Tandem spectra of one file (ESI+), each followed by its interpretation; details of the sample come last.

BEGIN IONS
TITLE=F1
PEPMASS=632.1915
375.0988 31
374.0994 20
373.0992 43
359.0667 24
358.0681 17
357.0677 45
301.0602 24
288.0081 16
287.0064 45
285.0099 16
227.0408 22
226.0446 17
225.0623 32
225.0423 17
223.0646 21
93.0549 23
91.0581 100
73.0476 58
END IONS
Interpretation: Fragments with one fitting formula: 93.0549 C3H9O3+. Elutes at 395 s.

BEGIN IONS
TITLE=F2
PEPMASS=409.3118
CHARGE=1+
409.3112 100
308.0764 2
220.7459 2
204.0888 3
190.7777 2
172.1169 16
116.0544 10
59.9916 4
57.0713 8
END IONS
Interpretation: Composition C26H42NaO2+; not identified further. Another ion of the same compound would help confirm this. Elutes at 400 s.

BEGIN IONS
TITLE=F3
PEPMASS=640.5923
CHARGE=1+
640.5939 39 C39H78NO5+ (precursor)
283.2654 100 C18H35O2+
255.2345 3
95.0868 4
89.0611 6
85.1026 6 C6H13+
83.0869 3
71.0870 14 C5H11+
57.0713 13 C4H9+
END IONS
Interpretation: Tentative composition C39H78NO5+. Elutes at 401 s.

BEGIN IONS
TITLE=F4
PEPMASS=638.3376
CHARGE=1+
621.3103 100 C33H51O7P2+ (NH3 lost)
565.2443 17
509.1848 31 C25H35O7P2+
453.1221 20 C21H27O7P2+
397.0593 6 C17H19O7P2+
335.1773 10
297.1250 6 C15H22O4P+
279.1145 30
271.2054 14 C19H27O+
241.0628 13 C11H14O4P+
223.0726 4
223.0517 71
215.1434 11 C15H19O+
175.0155 5 C6H8O4P+
159.0807 8 C11H11O+
147.1169 11 C11H15+
143.0860 5 C11H11+
57.0708 33 C4H9+
END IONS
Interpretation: [M+NH4]+ of C33H50O7P2; best candidate, uncertain: CC(C)(C)c1ccc(OP2OCC3(CO2)COP(=O)(Oc2ccc(C(C)(C)C)cc2C(C)(C)C)OC3)c(C(C)(C)C)c1. Confidence 0.54. Elutes at 404 s.
Possible structures for C33H50O7P2 [M+NH4]+ (probability): CC(C)(C)c1ccc(OP2OCC3(CO2)COP(=O)(Oc2ccc(C(C)(C)C)cc2C(C)(C)C)OC3)c(C(C)(C)C)c1: 54%; something else: 46%

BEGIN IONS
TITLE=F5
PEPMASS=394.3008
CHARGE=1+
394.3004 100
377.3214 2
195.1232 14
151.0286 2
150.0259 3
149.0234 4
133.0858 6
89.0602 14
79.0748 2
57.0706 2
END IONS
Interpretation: Fragments with one fitting formula: 89.0602 C4H9O2+, 57.0706 C4H9+. Elutes at 406 s.

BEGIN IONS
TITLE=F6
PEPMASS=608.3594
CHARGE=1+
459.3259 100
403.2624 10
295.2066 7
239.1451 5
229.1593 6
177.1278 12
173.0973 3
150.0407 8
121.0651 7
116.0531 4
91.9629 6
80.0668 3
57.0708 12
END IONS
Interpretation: Fragments with one fitting formula: 57.0708 C4H9+. Formula candidates: C37H54NO2S2+, score 0.18. Elutes at 408 s.

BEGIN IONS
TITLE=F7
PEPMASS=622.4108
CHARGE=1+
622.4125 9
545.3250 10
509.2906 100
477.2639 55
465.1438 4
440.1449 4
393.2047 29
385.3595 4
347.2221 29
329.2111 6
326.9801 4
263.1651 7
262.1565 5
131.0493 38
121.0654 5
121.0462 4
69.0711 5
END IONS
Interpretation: Formula candidates: C31H61NO9P+, score 0.30; C38H56NO6+, score 0.19. Elutes at 410 s.

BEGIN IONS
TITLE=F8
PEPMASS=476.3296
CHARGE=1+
459.3025 56 C28H44O3P+ (NH3 lost)
403.2395 38 C24H36O3P+ (C4H11N lost)
347.1771 100 C20H28O3P+
291.1144 66 C16H20O3P+
235.0520 70 C12H12O3P+
95.0498 4
57.0709 22 C4H9+
END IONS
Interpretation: [M+NH4]+ of C28H43O3P; best candidate, uncertain: bis(2,4-ditert-butylphenyl) hydrogen phosphite, CC(C)(C)c1ccc(OP(O)Oc2ccc(C(C)(C)C)cc2C(C)(C)C)c(C(C)(C)C)c1. Likely class: Benzene and substituted derivatives. Confidence 0.57. Elutes at 410 s.
Possible structures for C28H43O3P [M+NH4]+ (probability): bis(2,4-ditert-butylphenyl) hydrogen phosphite, CC(C)(C)c1ccc(OP(O)Oc2ccc(C(C)(C)C)cc2C(C)(C)C)c(C(C)(C)C)c1: 57%; something else: 43%

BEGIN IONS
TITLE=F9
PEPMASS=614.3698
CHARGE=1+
319.1907 45 C19H27O4+
207.0655 53 C11H11O4+
149.0236 100 C8H5O3+
113.1331 3
71.0864 19 C5H11+
57.0709 12 C4H9+
END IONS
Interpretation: Tentative composition C35H52NO8+. Confidence 0.70. Elutes at 411 s.
Possible structures for C35H48O8 [M+NH4]+ (probability): CC(C)CCCCCOC(=O)c1ccccc1C(=O)OCC(C)OC(=O)c1ccccc1C(=O)OCCCCCC(C)C: 13%; something else: 87%

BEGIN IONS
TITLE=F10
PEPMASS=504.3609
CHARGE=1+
504.3588 100 C30H51NO3P+ (precursor)
492.4022 8
459.3020 46 C28H44O3P+ (C2H7N lost)
403.2413 26 C24H36O3P+
347.1780 89 C20H28O3P+
291.1146 54 C16H20O3P+
235.0521 68 C12H12O3P+
91.9698 13
57.0708 17 C4H9+
55.9721 6
51.9104 5
END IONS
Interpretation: [M+NH4]+ of C30H47O3P; best candidate, uncertain: bis(2,4-ditert-butylphenyl) ethyl phosphite, CCOP(Oc1ccc(C(C)(C)C)cc1C(C)(C)C)Oc1ccc(C(C)(C)C)cc1C(C)(C)C. Confidence 0.62. Elutes at 411 s.
Possible structures for C30H47O3P [M+NH4]+ (probability): bis(2,4-ditert-butylphenyl) ethyl phosphite, CCOP(Oc1ccc(C(C)(C)C)cc1C(C)(C)C)Oc1ccc(C(C)(C)C)cc1C(C)(C)C: 62%; something else: 38%

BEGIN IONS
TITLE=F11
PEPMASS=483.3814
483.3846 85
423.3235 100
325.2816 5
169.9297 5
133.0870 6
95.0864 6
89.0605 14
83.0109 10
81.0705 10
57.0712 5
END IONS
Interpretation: Fragments with one fitting formula: 95.0864 C7H11+, 89.0605 C4H9O2+, 81.0705 C6H9+. Elutes at 414 s.

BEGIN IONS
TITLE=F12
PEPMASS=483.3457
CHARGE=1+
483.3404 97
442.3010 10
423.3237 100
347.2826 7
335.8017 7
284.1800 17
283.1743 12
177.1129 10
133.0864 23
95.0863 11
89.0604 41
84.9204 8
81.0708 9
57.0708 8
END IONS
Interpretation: Losses from the precursor: C2H4O2 to 423.3237. Fragments with one fitting formula: 95.0863 C7H11+, 89.0604 C4H9O2+, 81.0708 C6H9+, 57.0708 C4H9+. Elutes at 415 s.

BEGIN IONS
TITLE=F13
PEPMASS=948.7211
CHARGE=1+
948.7213 100 C48H102NO16+ (precursor)
931.6975 24 C48H99O16+ (NH3 lost)
385.3691 3
341.3433 6 C22H45O2+
177.1122 17 C8H17O4+
133.0863 42 C6H13O3+
131.0707 3
117.0919 9 C6H13O2+
111.1180 4 C8H15+
107.0713 3
97.1018 4 C7H13+
89.0605 92 C4H9O2+
87.0448 17 C4H7O2+
85.1021 17 C6H13+
83.0864 4 C6H11+
73.0656 10 C4H9O+
71.0865 23 C5H11+
69.0708 4
END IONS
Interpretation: C48H102NO16+; most likely C48H98O16 as [M+NH4]+. No structure assigned. Confidence 0.86. Elutes at 417 s.
Possible structures for C48H98O16 [M+NH4]+ (probability): CCCCCCCCCCCCCCCCCCOCCOCCOCCOCCOCCOCCOCCOCCOCCOCCOCCOCCOCCOCCOCCO: 48%; something else: 52%

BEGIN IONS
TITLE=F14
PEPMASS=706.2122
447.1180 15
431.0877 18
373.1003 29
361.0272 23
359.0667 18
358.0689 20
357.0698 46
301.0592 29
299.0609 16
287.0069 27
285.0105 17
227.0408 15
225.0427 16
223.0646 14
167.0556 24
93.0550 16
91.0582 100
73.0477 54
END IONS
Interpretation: Fragments with one fitting formula: 93.0550 C3H9O3+. Elutes at 417 s.

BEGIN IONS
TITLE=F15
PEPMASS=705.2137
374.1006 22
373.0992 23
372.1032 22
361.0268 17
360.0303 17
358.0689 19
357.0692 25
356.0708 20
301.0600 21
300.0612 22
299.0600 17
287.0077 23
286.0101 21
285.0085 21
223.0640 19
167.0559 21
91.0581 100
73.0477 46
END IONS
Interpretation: Unassigned. Elutes at 418 s.

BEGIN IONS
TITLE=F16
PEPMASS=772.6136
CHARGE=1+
772.6130 62 C40H86NO12+ (precursor)
755.5889 23 C40H83O12+ (NH3 lost)
385.3663 4 C24H49O3+
341.3428 4 C22H45O2+
177.1122 15 C8H17O4+
133.0859 41 C6H13O3+
117.0913 7 C6H13O2+
97.1017 6 C7H13+
89.0603 100 C4H9O2+
87.0448 8 C4H7O2+
85.1018 19 C6H13+
83.0861 4 C6H11+
73.0655 9 C4H9O+
71.0862 28 C5H11+
69.0707 4
57.0708 24 C4H9+
END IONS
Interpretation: Tentatively CCCCCCCCCCCCCCCCCCOCCOCCOCCOCCOCCOCCOCCOCCOCCOCCOCCO or a related isomer (C40H82O12, [M+NH4]+). Likely class: Organooxygen compounds. Confidence 0.58. Elutes at 420 s.
Possible structures for C40H82O12 [M+NH4]+ (probability): CCCCCCCCCCCCCCCCCCOCCOCCOCCOCCOCCOCCOCCOCCOCCOCCOCCO: 58%; something else: 42%

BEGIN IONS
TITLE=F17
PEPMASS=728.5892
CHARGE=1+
728.5881 34 C38H82NO11+ (precursor)
711.5577 11
385.3681 3
177.1124 11
133.0863 35
117.0914 5 C6H13O2+
97.1019 5 C7H13+
89.0605 100
87.0448 9 C4H7O2+
85.1020 17 C6H13+
83.0864 4 C6H11+
73.0657 10 C4H9O+
71.0865 26 C5H11+
69.0710 4
57.0709 23 C4H9+
END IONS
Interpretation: Tentatively CCCCCCCCCCCCCCCCCCOCCOCCOCCOCCOCCOCCOCCOCCOCCOCCO or a related isomer (C38H78O11, [M+NH4]+). Likely class: Organooxygen compounds. Confidence 0.69. Elutes at 420 s.
Possible structures for C38H78O11 [M+NH4]+ (probability): CCCCCCCCCCCCCCCCCCOCCOCCOCCOCCOCCOCCOCCOCCOCCOCCO: 69%; something else: 31%

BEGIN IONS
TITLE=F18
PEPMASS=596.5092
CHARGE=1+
596.5097 22 C32H70NO8+ (precursor)
579.4819 55 C32H67O8+ (NH3 lost)
341.3410 5
327.1997 10
177.1124 14
133.0860 40
117.0916 4
111.1172 4
99.1172 4
97.1017 6 C7H13+
89.0603 100
87.0446 4
85.1017 17 C6H13+
83.0862 4 C6H11+
73.0655 6 C4H9O+
71.0863 33 C5H11+
69.0707 5 C5H9+
57.0708 27 C4H9+
END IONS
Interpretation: Tentatively CCCCCCCCCCCCCCCCCCOCCOCCOCCOCCOCCOCCOCCO or a related isomer (C32H66O8, [M+NH4]+). Likely class: Organooxygen compounds. Confidence 0.58. Elutes at 423 s.
Possible structures for C32H66O8 [M+NH4]+ (probability): CCCCCCCCCCCCCCCCCCOCCOCCOCCOCCOCCOCCOCCO: 58%; something else: 42%

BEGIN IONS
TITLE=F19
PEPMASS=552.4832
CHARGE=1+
552.4818 16 C30H66NO7+ (precursor)
535.4565 72 C30H63O7+ (NH3 lost)
341.3386 4
283.1753 12 C12H27O7+
177.1120 11
133.0859 41
97.1018 4
89.0603 100
85.1018 21 C6H13+
73.0655 6 C4H9O+
71.0863 30 C5H11+
69.0707 5 C5H9+
57.0708 30 C4H9+
END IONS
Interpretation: Tentatively CCCCCCCCCCCCCCCCCCOCCOCCOCCOCCOCCOCCO or a related isomer (C30H62O7, [M+NH4]+). Likely class: Organooxygen compounds. Confidence 0.66. Elutes at 423 s.
Possible structures for C30H62O7 [M+NH4]+ (probability): CCCCCCCCCCCCCCCCCCOCCOCCOCCOCCOCCOCCO: 66%; something else: 34%

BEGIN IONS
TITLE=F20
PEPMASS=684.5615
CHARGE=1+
684.5612 43 C36H78NO10+ (precursor)
667.5367 31 C36H75O10+ (NH3 lost)
415.2525 4
385.3667 5
341.3409 6 C22H45O2+
177.1119 12
133.0860 41
117.0915 5 C6H13O2+
99.1175 4 C7H15+
97.1016 7 C7H13+
89.0603 100
87.0446 6 C4H7O2+
85.1018 17 C6H13+
83.0864 5 C6H11+
73.0656 7 C4H9O+
71.0862 29 C5H11+
69.0707 3
57.0708 26 C4H9+
END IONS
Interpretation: Tentatively CCCCCCCCCCCCCCCCCCOCCOCCOCCOCCOCCOCCOCCOCCOCCO or a related isomer (C36H74O10, [M+NH4]+). Likely class: Organooxygen compounds. Confidence 0.55. Elutes at 424 s.
Possible structures for C36H74O10 [M+NH4]+ (probability): CCCCCCCCCCCCCCCCCCOCCOCCOCCOCCOCCOCCOCCOCCOCCO: 55%; something else: 45%

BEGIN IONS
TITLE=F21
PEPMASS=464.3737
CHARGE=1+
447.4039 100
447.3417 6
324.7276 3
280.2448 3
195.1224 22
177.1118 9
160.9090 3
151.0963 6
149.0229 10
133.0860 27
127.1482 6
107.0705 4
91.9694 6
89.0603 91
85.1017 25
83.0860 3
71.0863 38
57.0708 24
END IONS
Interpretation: Fragments with one fitting formula: 127.1482 C9H19+, 89.0603 C4H9O2+, 85.1017 C6H13+, 71.0863 C5H11+, 57.0708 C4H9+. Elutes at 424 s.

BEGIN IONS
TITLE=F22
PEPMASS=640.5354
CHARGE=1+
640.5350 45 C34H74NO9+ (precursor)
623.5090 52 C34H71O9+ (NH3 lost)
447.3461 4
385.3689 5
371.2273 7 C16H35O9+
341.3416 7 C22H45O2+
177.1121 14
133.0860 42
117.0910 4
97.1016 5 C7H13+
89.0603 100
87.0447 4 C4H7O2+
85.1018 23 C6H13+
83.0862 5 C6H11+
73.0656 7 C4H9O+
71.0863 33 C5H11+
69.0707 4
57.0708 24 C4H9+
END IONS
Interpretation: Tentatively CCCCCCCCCCCCCCCCCCOCCOCCOCCOCCOCCOCCOCCOCCO or a related isomer (C34H70O9, [M+NH4]+). Likely class: Organooxygen compounds. Confidence 0.59. Elutes at 424 s.
Possible structures for C34H70O9 [M+NH4]+ (probability): CCCCCCCCCCCCCCCCCCOCCOCCOCCOCCOCCOCCOCCOCCO: 59%; something else: 41%

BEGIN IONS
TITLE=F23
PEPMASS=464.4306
464.4310 4 C26H58NO5+ (precursor)
447.4035 80 C26H55O5+ (NH3 lost)
447.3464 4
195.1228 21 C8H19O5+
177.1126 5
151.0969 5 C6H15O4+
149.0231 17
133.0861 29
127.1478 5 C9H19+
107.0706 5 C4H11O3+
97.1017 4 C7H13+
89.0603 100
85.1018 21 C6H13+
83.0863 4 C6H11+
71.0863 36 C5H11+
57.0708 34 C4H9+
END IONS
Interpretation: Tentatively 2-[2-[2-(2-octadecoxyethoxy)ethoxy]ethoxy]ethanol, CCCCCCCCCCCCCCCCCCOCCOCCOCCOCCO or a related isomer (C26H54O5, [M+NH4]+). Likely class: Organooxygen compounds. Confidence 0.66. Elutes at 427 s.
Possible structures for C26H54O5 [M+NH4]+ (probability): 2-[2-[2-(2-octadecoxyethoxy)ethoxy]ethoxy]ethanol, CCCCCCCCCCCCCCCCCCOCCOCCOCCOCCO: 66%; something else: 34%

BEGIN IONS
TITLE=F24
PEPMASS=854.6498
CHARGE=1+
804.5394 4
532.7203 4
419.3152 24 C26H43O4+
293.1739 5 C17H25O4+
275.1649 12 C17H23O3+
196.8692 4
161.0639 4
149.0234 100 C8H5O3+
127.1484 7 C9H19+
91.0580 5
85.1018 40 C6H13+
73.0477 4
71.0863 69 C5H11+
END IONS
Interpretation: Tentatively Diisononyl phthalate, CC(C)CCCCCCOC(=O)c1ccccc1C(=O)OCCCCCCC(C)C or a related isomer (C26H42O4, [2M+NH4]+). Likely class: Benzene and substituted derivatives. Another ion of the same compound would help confirm this. Confidence 0.53. Elutes at 427 s.

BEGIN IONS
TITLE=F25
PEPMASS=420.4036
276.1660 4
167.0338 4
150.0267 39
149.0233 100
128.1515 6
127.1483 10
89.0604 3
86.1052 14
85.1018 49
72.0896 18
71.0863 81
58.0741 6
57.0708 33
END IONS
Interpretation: C24H54NO4+; most likely C24H50O4 as [M+NH4]+. No structure assigned. Elutes at 427 s.

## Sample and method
Mass spectrometer: LTQ Orbitrap
Preparation in this study: Pure compounds in plates analysed by LC-MS/MS on an LTQ Orbitrap.
Material: pure plant-derived natural compounds
Run type: standard
Method: LTQ Orbitrap, LC-MS/MS
Project: MSMS-Chooser-[PF076-STDS-01]
